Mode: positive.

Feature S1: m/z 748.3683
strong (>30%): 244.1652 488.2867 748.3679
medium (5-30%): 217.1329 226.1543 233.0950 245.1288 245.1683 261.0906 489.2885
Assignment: [M+H]+ of C35H53N7O9S; probably CSCCC(NC(=O)C(N)CCC(=O)O)C(=O)N1CCCC1C(=O)NC(Cc1ccccc1)C(=O)N1CCCC1C(=O)NC(CCCCN)C(=O)O or a near isomer. Likely class: Polypeptides. (p = 0.76). Retention time: 3.3 min.
Peak assignments: m/z 217.1329 C13H17N2O+; m/z 226.1543 C11H20N3O2+; m/z 244.1652 C11H22N3O3+; m/z 245.1288 C14H17N2O2+; m/z 748.3679 C35H54N7O9S+ precursor
Possible structures for C35H53N7O9S [M+H]+ (probability): 76% CSCCC(NC(=O)C(N)CCC(=O)O)C(=O)N1CCCC1C(=O)NC(Cc1ccccc1)C(=O)N1CCCC1C(=O)NC(CCCCN)C(=O)O; 24% none of these

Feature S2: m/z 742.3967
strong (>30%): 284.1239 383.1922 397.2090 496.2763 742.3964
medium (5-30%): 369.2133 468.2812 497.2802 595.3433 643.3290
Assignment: [M+H]+ of C33H55N7O12; a weak lead is CCC(C)C(NC(=O)C(CCC(=O)O)NC(=O)CNC(=O)C1CCCN1C(=O)C(N)C(C)C)C(=O)NC(C(=O)NC(CCC(=O)O)C(=O)O)C(C)C or something close to it. (p = 0.62). Retention time: 3.3 min.
Peak assignments: m/z 643.3290 C28H47N6O11+ (C5H9NO lost); m/z 742.3964 C33H56N7O12+ precursor
Possible structures for C33H55N7O12 [M+H]+ (probability): 62% CCC(C)C(NC(=O)C(CCC(=O)O)NC(=O)CNC(=O)C1CCCN1C(=O)C(N)C(C)C)C(=O)NC(C(=O)NC(CCC(=O)O)C(=O)O)C(C)C; 3% CC(C)CC(NC(=O)C(CCC(=O)O)NC(=O)CNC(=O)C1CCCN1C(=O)C(N)C(C)C)C(=O)NC(C(=O)NC(CCC(=O)O)C(=O)O)C(C)C (in silico); 35% none of these

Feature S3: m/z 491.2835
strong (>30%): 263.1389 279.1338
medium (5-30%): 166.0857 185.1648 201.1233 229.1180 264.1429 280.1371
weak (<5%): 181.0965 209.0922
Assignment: Ion formula probably C25H39N4O6+. (p = 0.61). Retention time: 3.4 min.
Peak assignments: m/z 166.0857 C9H12NO2+; m/z 181.0965 C9H13N2O2+; m/z 185.1648 C10H21N2O+; m/z 201.1233 C9H17N2O3+; m/z 209.0922 C10H13N2O3+; m/z 229.1180 C10H17N2O4+; m/z 263.1389 C14H19N2O3+; m/z 279.1338 C14H19N2O4+

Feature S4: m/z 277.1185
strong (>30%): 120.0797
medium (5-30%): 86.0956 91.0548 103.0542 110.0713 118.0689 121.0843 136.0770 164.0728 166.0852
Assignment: Ion formula probably C14H17N2O4+. Likely class: Carboxylic acids and derivatives. (p = 0.63). Retention time: 3.3 min.
Peak assignments: m/z 86.0956 C5H12N+ (C9H5NO4 lost); m/z 91.0548 C7H7+ (C7H10N2O4 lost); m/z 103.0542 C8H7+ (C6H10N2O4 lost); m/z 120.0797 C8H10N+ (C6H7NO4 lost); m/z 166.0852 C9H12NO2+ (C5H5NO2 lost)

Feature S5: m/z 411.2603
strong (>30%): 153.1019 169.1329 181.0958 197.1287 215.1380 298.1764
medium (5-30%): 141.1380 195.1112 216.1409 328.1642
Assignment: Likely formula C20H34N4O5 ([M+H]+, ion C20H35N4O5+). (p = 0.86). Retention time: 3.2 min.
Peak assignments: m/z 141.1380 C8H17N2+; m/z 153.1019 C8H13N2O+; m/z 169.1329 C9H17N2O+; m/z 181.0958 C9H13N2O2+; m/z 195.1112 C10H15N2O2+; m/z 197.1287 C10H17N2O2+; m/z 215.1380 C10H19N2O3+ (C10H16N2O2 lost); m/z 298.1764 C14H24N3O4+ (C6H11NO lost)

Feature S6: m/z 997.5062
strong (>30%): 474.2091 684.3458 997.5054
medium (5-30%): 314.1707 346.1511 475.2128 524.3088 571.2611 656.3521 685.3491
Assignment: Likely formula C46H68N12O13 ([M+H]+, ion C46H69N12O13+). (p = 0.73). Retention time: 3.3 min.
Possible structures for C46H68N12O13 [M+H]+ (probability): 8% CC(C)CC(NC(=O)C1CCCN1C(=O)C(CCC(N)=O)NC(=O)C(Cc1cnc[nH]1)NC(=O)C1CCCN1C(=O)C1CCC(=O)N1)C(=O)N1CCCC1C(=O)N1CCCC1C(=O)NC(C(=O)O)C(C)O (in silico); 3% CCC(C)C(NC(=O)C1CCCN1C(=O)C(CCC(N)=O)NC(=O)C(Cc1cnc[nH]1)NC(=O)C1CCCN1C(=O)C1CCC(=O)N1)C(=O)N1CCCC1C(=O)N1CCCC1C(=O)NC(C(=O)O)C(C)O (in silico); 89% none of these

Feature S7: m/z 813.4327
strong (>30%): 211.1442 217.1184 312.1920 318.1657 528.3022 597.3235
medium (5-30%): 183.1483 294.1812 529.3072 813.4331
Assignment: Likely formula C36H60N8O13 ([M+H]+, ion C36H61N8O13+). (p = 0.81). Retention time: 3.4 min.
Peak assignments: m/z 183.1483 C10H19N2O+; m/z 211.1442 C11H19N2O2+; m/z 294.1812 C15H24N3O3+; m/z 813.4331 C36H61N8O13+ precursor

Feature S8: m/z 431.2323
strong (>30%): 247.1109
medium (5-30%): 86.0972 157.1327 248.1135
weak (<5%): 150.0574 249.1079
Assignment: [M+H]+ of C19H34N4O5S; a weak lead is CCC(C)C(NC(=O)C(C)N)C(=O)N1CCCC1C(=O)NC(CCSC)C(=O)O or something close to it. Likely class: Polypeptides. (p = 0.51). Retention time: 3.3 min.
Peak assignments: m/z 86.0972 C5H12N+; m/z 157.1327 C8H17N2O+; m/z 247.1109 C10H19N2O3S+ (C9H16N2O2 lost)
Possible structures for C19H34N4O5S [M+H]+ (probability): 35% CCC(C)C(NC(=O)C(C)N)C(=O)N1CCCC1C(=O)NC(CCSC)C(=O)O; 18% CSCCC(NC(=O)C1CCCN1C(=O)C(CC(C)C)NC(=O)C(C)N)C(=O)O; 47% none of these

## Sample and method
Organism or sample type: Staphylococcus aureus
MS platform: impact
Study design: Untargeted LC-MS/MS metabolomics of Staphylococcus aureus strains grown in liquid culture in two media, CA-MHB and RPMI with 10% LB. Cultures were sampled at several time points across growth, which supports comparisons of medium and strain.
Medium: CA-MHB
Time: 1.0 h
Method: positive polarity, MS2
Strain: TCH1516
Study: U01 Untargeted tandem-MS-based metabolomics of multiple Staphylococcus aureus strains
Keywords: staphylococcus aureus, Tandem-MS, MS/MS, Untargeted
